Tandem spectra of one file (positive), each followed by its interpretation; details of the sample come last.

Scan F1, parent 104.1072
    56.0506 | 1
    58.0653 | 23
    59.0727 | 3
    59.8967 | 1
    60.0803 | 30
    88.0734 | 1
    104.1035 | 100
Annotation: Mass differences fit C2H6O to 58.0653. Formula candidates: C5H14NO+ (88% of fragment height). Under C5H14NO+: peaks explained: 60.0803 C3H10N+, 58.0653 C3H8N+. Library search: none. Retention time: 24 s.

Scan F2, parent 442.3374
    57.0358 | 2
    59.0515 | 10
    88.1132 | 4
    100.1131 | 1
    102.1280 | 2
    117.0915 | 10 <C6H13O2+>
    175.1341 | 14 <C9H19O3+>
    233.1734 | 10 <C12H25O4+>
    251.1841 | 1
    291.2181 | 4
    330.9196 | 1
    349.2667 | 1
    385.1651 | 1
    425.1462 | 1
    425.3104 | 100 <C21H45O8+>
    442.3378 | 96 <C21H48NO8+ precursor>
Annotation: [M+NH4]+ of C21H44O8; probably PPG (7), CC(O)COC(C)COC(C)COC(C)COC(C)COC(C)COC(C)CO or a near isomer. Class: Organooxygen compounds. Estimated probability 0.78. Retention time: 29 s.
Structure candidates for C21H44O8 [M+NH4]+, most likely first: PPG (7), CC(O)COC(C)COC(C)COC(C)COC(C)COC(C)COC(C)CO, p=0.41 | CC(O)COCC(C)OCC(C)OCC(C)OCC(C)OCC(C)OCC(C)O, p=0.07 | OCCCOCCCOCCCOCCCOCCCOCCCOCCCO, p=0.06 | not listed, p=0.46

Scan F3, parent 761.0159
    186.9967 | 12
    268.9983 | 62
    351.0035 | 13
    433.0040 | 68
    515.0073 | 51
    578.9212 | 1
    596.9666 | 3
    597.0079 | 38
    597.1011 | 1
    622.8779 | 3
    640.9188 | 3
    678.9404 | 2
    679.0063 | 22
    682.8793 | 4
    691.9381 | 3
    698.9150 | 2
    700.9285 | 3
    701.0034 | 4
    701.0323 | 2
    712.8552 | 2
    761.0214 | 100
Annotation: Reads as salt cluster ion (C18H27O18Na10+). Estimated probability 0.86. Retention time: 23 s.

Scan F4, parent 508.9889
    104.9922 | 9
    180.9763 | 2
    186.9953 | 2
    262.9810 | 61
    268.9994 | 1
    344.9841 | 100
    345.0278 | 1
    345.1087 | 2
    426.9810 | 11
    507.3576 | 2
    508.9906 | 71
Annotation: Likely inorganic or metal-containing ion. Estimated probability 0.80. Retention time: 22 s.

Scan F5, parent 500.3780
    57.0362 | 1
    59.0515 | 6
    88.1134 | 5
    100.1130 | 5
    101.0951 | 1
    102.1286 | 1
    105.0706 | 5 <C8H9+>
    114.0669 | 5
    114.0916 | 7
    115.0779 | 1
    117.0916 | 8 <C6H13O2+>
    119.0490 | 1
    119.0848 | 1
    121.0656 | 3 <C8H9O+>
    129.0542 | 1
    147.0599 | 1
    157.1221 | 1
    175.1326 | 11 <C9H19O3+>
    233.1750 | 7 <C12H25O4+>
    267.1213 | 2
    291.2162 | 5
    349.2578 | 1
    387.1809 | 20
    401.1952 | 3
    407.2952 | 1
    440.1034 | 1
    483.3511 | 58 <C24H51O9+>
    500.3781 | 100 <C24H54NO9+ precursor>
Annotation: [M+NH4]+ of C24H50O9; best candidate, uncertain: PPG (8), CC(O)COC(C)COC(C)COC(C)COC(C)COC(C)COC(C)COC(C)CO. Class: Organooxygen compounds. Estimated probability 0.69. Retention time: 30 s.
Structure candidates for C24H50O9 [M+NH4]+, most likely first: PPG (8), CC(O)COC(C)COC(C)COC(C)COC(C)COC(C)COC(C)COC(C)CO, p=0.69 | CC(O)COC(C)COC(C)COC(C)COCC(C)OCC(C)OCC(C)OCC(C)O, p=0.08 | OCCCOCCCOCCCOCCCOCCCOCCCOCCCOCCCO, p=0.04 | not listed, p=0.19

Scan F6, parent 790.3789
    105.0703 | 6 <C8H9+>
    121.0646 | 3
    147.0650 | 1
    267.1224 | 8 <C14H19O5+>
    281.1013 | 2
    369.1696 | 2
    387.1803 | 100 <C22H27O6+>
    404.2068 | 56 <C22H30NO6+>
    790.3784 | 23 <C44H56NO12+ precursor>
Annotation: Best ion formula, uncertain: C44H56NO12+. This ion alone may not settle the call. Estimated probability 0.85. Retention time: 31 s.

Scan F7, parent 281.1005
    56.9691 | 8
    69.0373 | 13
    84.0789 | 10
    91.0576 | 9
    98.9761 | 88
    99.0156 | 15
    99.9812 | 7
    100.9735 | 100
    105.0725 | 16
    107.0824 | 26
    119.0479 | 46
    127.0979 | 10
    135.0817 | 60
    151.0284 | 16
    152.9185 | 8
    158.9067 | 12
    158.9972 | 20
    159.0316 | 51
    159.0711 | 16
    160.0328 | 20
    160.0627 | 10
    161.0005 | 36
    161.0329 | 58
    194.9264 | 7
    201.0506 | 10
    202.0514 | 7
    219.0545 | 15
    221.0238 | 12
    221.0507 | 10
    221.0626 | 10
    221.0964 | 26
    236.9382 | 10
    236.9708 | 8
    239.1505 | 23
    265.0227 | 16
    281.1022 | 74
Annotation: Mass differences fit C6H10O5 to 119.0479. Small ions: 84.0789 C5H10N+. No formula scored well. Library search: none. Retention time: 34 s.

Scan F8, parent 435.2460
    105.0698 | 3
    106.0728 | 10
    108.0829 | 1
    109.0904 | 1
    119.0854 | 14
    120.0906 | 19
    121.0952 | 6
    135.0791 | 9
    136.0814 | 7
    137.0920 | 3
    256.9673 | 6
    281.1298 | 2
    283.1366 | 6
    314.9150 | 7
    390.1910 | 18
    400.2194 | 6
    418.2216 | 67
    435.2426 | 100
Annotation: Mass differences fit NH3 to 418.2216, C2H7N to 390.1910. No formula scored well. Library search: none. Retention time: 32 s.

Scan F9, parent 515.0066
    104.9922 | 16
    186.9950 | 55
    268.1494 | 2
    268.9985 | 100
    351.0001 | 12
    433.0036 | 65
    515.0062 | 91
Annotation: Reads as salt cluster ion (C12H18O12Na7+). Estimated probability 0.92. Retention time: 22 s.

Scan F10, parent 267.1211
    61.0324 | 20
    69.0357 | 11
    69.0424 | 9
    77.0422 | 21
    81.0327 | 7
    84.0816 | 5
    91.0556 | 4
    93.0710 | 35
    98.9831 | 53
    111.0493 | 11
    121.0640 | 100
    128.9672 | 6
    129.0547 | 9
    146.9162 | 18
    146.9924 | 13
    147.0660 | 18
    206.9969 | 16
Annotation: Mass differences fit C6H10O4 to 121.0640. Small ions: 93.0710 C7H9+. No formula scored well. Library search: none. Retention time: 31 s.

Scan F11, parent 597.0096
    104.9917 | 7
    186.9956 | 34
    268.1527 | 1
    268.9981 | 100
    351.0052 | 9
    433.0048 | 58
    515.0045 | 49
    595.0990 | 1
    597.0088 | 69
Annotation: Reads as salt cluster ion (C14H21O14Na8+). Estimated probability 0.87. Retention time: 23 s.

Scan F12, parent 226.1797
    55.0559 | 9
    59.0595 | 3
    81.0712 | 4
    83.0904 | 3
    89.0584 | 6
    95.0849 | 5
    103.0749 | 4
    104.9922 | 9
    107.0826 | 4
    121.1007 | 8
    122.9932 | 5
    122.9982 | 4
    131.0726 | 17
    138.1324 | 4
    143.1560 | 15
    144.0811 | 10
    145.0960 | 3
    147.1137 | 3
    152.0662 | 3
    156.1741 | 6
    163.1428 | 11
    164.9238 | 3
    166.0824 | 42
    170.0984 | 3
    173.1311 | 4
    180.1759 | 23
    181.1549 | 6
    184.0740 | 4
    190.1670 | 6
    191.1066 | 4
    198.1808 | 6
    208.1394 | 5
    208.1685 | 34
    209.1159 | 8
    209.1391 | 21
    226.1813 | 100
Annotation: Ion formula C13H24NO2+; adduct and structure open. Retention time: 24 s.

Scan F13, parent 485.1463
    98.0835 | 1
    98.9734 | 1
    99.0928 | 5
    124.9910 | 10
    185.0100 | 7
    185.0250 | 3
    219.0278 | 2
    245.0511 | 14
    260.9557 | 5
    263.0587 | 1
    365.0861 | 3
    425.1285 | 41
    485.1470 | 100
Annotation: Mass differences fit C2H4O2 to 425.1285. Small ions: 99.0928 C5H11N2+. No formula scored well. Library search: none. Retention time: 32 s.

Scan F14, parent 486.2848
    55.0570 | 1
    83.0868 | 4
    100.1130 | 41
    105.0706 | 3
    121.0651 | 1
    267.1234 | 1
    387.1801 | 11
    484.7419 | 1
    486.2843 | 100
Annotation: Small ions: 100.1130 C6H14N+, 83.0868 C6H11+. Formula candidates: C28H40NO6+ (88% of fragment height). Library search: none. Retention time: 28 s.

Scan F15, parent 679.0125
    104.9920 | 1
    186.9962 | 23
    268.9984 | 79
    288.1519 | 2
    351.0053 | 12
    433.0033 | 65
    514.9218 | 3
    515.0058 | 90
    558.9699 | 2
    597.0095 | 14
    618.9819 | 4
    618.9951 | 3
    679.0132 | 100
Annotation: Reads as salt cluster ion (C16H24O16Na9+). Estimated probability 0.87. Retention time: 23 s.

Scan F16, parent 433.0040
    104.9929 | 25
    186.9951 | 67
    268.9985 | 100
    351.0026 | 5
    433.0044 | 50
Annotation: Reads as salt cluster ion (C10H15O10Na6+). Estimated probability 0.83. Retention time: 22 s.

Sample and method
Sample origin: Rattus norvegicus
Study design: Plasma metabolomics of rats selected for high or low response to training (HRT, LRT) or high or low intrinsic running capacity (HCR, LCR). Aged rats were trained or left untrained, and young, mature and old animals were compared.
Sample: method: RP LC-QTOF; material: lipid standards
Dataset: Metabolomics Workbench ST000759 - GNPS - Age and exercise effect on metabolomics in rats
